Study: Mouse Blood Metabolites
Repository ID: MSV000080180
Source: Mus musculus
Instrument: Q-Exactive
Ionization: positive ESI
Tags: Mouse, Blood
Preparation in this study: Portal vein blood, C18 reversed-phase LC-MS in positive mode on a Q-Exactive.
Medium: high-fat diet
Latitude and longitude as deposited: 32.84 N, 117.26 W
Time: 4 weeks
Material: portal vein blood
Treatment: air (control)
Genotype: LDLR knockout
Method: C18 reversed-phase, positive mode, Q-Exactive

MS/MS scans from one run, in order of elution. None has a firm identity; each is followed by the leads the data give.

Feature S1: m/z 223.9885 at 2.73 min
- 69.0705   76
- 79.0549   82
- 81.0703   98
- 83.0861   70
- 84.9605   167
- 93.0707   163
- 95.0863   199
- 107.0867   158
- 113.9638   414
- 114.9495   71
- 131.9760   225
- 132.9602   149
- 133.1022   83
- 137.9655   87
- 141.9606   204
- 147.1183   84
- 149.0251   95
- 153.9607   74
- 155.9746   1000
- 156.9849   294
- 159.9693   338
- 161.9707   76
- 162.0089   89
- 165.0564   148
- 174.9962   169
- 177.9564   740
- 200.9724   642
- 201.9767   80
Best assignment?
Likely inorganic or metal-containing ion. Confidence 0.80.

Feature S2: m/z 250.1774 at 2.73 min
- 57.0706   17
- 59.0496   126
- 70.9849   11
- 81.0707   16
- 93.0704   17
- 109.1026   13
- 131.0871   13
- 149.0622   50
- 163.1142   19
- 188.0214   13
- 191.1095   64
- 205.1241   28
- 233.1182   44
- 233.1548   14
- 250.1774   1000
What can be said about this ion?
Ion formula C13H25NNaO2+; adduct and structure open. This ion alone may not settle the call.

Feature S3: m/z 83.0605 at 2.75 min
- 55.0547   78
- 56.0499   1000 C3H6N+ loss of HCN
- 56.9652   350
- 58.9616   55
- 60.9580   253
- 71.0293   278
- 72.0287   53
- 80.0346   108
- 83.0605   405 precursor
Annotation?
[M+H]+ of C4H6N2; best candidate, uncertain: Fomepizole, Cc1cn[nH]c1. Likely class: Azoles. Confidence 0.51.
Candidates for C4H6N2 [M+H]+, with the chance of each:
  Fomepizole, Cc1cn[nH]c1, p=51%
  4-methylimidazole, Cc1cnc[nH]1, p=7%
  none of these, p=42%

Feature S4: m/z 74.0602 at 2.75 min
- 56.0499   494 C3H6N+ loss of H2O
- 57.0339   145 C3H5O+ loss of NH3
- 57.0451   60
- 57.0536   21
- 58.0291   59 C2H4NO+ loss of CH4
- 59.5214   40
- 71.0298   21
- 74.0602   1000 precursor
What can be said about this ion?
C3H8NO+; most likely C3H7NO as [M+H]+. No structure assigned. Confidence 0.96.
Candidates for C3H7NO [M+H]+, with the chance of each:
  Aminoacetone, CC(=O)CN, p=42%
  Acetone oxime, CC(C)=NO, p=6%
  N-Methylacetamide, CNC(C)=O, p=3%
  3-Aminopropanal, NCCC=O, p=3%
  none of these, p=46%

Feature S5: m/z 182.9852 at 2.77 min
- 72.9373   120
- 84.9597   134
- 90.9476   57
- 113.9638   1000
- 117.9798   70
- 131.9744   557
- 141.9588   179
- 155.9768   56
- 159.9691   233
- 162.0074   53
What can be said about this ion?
Likely inorganic or metal-containing ion. Confidence 0.80.

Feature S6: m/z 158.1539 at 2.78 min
- 55.9348   55
- 57.0703   122 C4H9+ loss of C5H11NO
- 90.9476   19
- 102.0913   442 C5H12NO+ loss of C4H8
- 103.0945   26
- 112.0757   19
- 113.9637   25
- 125.0027   24
- 128.9507   47
- 131.9744   56
- 135.9455   26
- 146.9613   36
- 149.9849   26
- 153.9558   22
- 158.1538   1000 precursor
Annotation?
C9H20NO+; most likely C9H19NO as [M+H]+. No structure assigned. Confidence 0.87.
Candidates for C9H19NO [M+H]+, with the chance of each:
  3-methyl-N-(2-methylpropyl)butanamide, CC(C)CNC(=O)CC(C)C, p=6%
  N-(2-methylpropyl)pentanamide, CCCCC(=O)NCC(C)C, p=6%
  N,N-dibutylformamide, CCCCN(C=O)CCCC, p=5%
  none of these, p=83%

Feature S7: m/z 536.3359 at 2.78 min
- 86.0964   134 C5H12N+
- 104.1069   463 C5H14NO+
- 125.0000   50 C2H6O4P+
- 184.0734   1000 C5H15NO4P+
- 185.0772   53
- 518.3245   90 C26H49NO7P+ loss of H2O
Identity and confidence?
Tentatively the lipid LPC 18:2;O (C26H50NO8P, [M+H]+). Confidence 0.95.

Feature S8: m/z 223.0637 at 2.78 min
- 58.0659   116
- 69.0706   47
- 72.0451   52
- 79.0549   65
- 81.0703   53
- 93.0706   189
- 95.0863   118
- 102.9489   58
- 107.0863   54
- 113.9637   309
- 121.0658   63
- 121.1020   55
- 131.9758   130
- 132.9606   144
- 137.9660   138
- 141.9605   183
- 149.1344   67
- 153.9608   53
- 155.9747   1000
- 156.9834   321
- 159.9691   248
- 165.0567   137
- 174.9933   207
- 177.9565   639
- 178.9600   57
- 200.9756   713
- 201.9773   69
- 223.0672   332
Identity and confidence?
Likely inorganic or metal-containing ion. This scan alone may not settle the call. Confidence 0.78.

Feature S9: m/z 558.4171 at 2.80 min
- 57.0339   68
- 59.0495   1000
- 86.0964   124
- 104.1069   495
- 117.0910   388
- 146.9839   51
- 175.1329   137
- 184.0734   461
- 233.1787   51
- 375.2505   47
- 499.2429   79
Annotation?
Formula candidates: C34H56NO5+ (74% of fragment height). Small ions: 104.1069 C5H14NO+, 86.0964 C5H12N+, 59.0495 C3H7O+, 57.0339 C3H5O+. Often a marker: 104.1069 (choline); isomers are possible.

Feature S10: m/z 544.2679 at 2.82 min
- 67.0546   506 C5H7+
- 79.0552   283 C6H7+
- 81.0699   438 C6H9+
- 88.0392   962 C3H6NO2+
- 91.0552   510 C7H7+
- 93.0700   565 C7H9+
- 95.0865   389 C7H11+
- 104.1082   391 C5H14NO+
- 105.0711   406 C8H9+
- 106.0501   521 C3H8NO3+
- 107.0866   280 C8H11+
- 117.0714   388
- 119.0870   392
- 129.0553   457 C6H9O3+
- 129.0715   267
- 131.0874   657
- 133.1026   265
- 143.0873   230
- 145.1030   400
- 157.1027   242
- 169.1034   257
- 184.0762   768 C12H10NO+
- 184.0930   305
- 201.1669   359
- 243.2146   361
- 267.2108   555 C20H27+
- 285.2207   616 C20H29O+
- 359.2581   1000 C23H35O3+ loss of C3H8NO6P
What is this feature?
Probably LPS 20:5, C26H42NO9P, as [M+H]+. Confidence 0.85.

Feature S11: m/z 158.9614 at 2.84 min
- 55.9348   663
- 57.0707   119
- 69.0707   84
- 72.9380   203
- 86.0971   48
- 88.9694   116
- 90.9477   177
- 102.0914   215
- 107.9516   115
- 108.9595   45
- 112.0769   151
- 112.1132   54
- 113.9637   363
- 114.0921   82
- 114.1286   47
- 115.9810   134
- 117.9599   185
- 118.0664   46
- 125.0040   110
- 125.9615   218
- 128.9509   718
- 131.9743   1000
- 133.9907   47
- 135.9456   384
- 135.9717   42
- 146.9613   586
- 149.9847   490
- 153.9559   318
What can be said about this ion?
Likely inorganic or metal-containing ion. Confidence 0.80.

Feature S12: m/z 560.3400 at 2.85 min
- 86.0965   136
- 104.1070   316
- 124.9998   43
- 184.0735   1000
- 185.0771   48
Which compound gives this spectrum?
Formula candidates: C26H51NNaO10+ (93% of fragment height). Small ions: 104.1070 C5H14NO+, 86.0965 C5H12N+. Often a marker: 104.1070 (choline); isomers are possible.

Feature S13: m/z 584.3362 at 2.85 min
- 86.0964   134 C5H12N+
- 104.1070   244 C5H14NO+
- 124.9999   50 C2H6O4P+
- 184.0735   1000 C5H15NO4P+
- 185.0772   54
Best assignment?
Tentatively the lipid LPC 22:6;O (C30H50NO8P, [M+H]+). Confidence 0.58.

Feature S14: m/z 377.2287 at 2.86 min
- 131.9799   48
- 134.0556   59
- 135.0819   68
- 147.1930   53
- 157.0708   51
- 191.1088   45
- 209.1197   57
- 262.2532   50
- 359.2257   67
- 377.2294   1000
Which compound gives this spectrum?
Tentative composition C20H34NaO5+.

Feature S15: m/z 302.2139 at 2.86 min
- 55.0546   86 C4H7+
- 57.0703   88 C4H9+
- 67.0545   159 C5H7+
- 69.0702   231 C5H9+
- 71.0863   69 C5H11+
- 81.0699   459 C6H9+
- 83.0856   202 C6H11+
- 93.0700   110 C7H9+
- 95.0854   545 C7H11+
- 97.1012   161 C7H13+
- 107.0854   150 C8H11+ loss of C8H21NO2S
- 109.1012   477 C8H13+ loss of C8H19NO2S
- 111.1179   69 C8H15+ loss of C8H17NO2S
- 119.0856   178 C9H11+ loss of C7H21NO2S
- 121.1026   65
- 123.1167   148 C9H15+ loss of C7H17NO2S
- 133.1012   256 C10H13+ loss of C6H19NO2S
- 137.0977   76
- 147.1171   133 C11H15+ loss of C5H17NO2S
- 149.1344   73
- 161.1344   64
- 163.1500   102
- 165.1638   1000 C12H21+ loss of C4H11NO2S
- 166.1672   156
- 189.1638   712 C14H21+ loss of C2H11NO2S
- 190.1700   150
- 207.1743   327 C14H23O+ loss of C2H9NOS
- 285.1875   186 C16H29O2S+ loss of NH3
What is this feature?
Tentative composition C16H32NO2S+. Confidence 0.81.

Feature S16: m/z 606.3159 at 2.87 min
- 86.0964   251 C5H12N+
- 104.1070   1000 C5H14NO+
- 105.1114   68
- 146.9820   183 C2H5NaO4P+
- 423.2503   183
- 547.2431   269 C27H41NaO8P+ loss of C3H9N
- 548.2447   83
What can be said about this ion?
Tentatively the lipid LPC 22:6;O (C30H50NO8P, [M+Na]+). Confidence 0.58.

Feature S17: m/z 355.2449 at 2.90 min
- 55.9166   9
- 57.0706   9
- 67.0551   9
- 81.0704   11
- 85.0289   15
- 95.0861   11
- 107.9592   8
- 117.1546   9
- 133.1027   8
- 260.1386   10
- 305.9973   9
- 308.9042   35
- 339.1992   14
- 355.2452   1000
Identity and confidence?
Tentative composition C18H36NaO5+. This ion alone may not settle the call.

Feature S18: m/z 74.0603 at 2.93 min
- 56.0499   584 C3H6N+ loss of H2O
- 57.0340   282 C3H5O+ loss of NH3
- 58.0294   35 C2H4NO+ loss of CH4
- 59.5215   87
- 71.0292   80
- 74.0602   1000 precursor
Annotation?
C3H8NO+; most likely C3H7NO as [M+H]+. No structure assigned. Confidence 0.98.
Candidates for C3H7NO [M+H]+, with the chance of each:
  Aminoacetone, CC(=O)CN, p=39%
  Propanamide, CCC(N)=O, p=4%
  3-Aminopropanal, NCCC=O, p=3%
  none of these, p=54%

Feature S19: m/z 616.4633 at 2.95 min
- 57.0339   71 C3H5O+
- 59.0496   1000 C3H7O+
- 117.0911   392 C6H13O2+
- 175.1330   133 C9H19O3+
- 233.1780   45
Best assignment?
Likely PPG (10), CC(O)COC(C)COC(C)COC(C)COC(C)COC(C)COC(C)COC(C)COC(C)COC(C)CO (C30H62O11, [M+NH4]+). Likely class: Organooxygen compounds. Confidence 0.81.
Candidates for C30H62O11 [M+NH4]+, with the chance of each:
  PPG (10), CC(O)COC(C)COC(C)COC(C)COC(C)COC(C)COC(C)COC(C)COC(C)COC(C)CO, p=81%
  CC(O)COC(C)COC(C)COC(C)COC(C)COCC(C)OCC(C)OCC(C)OCC(C)OCC(C)O, p=6%
  none of these, p=13%
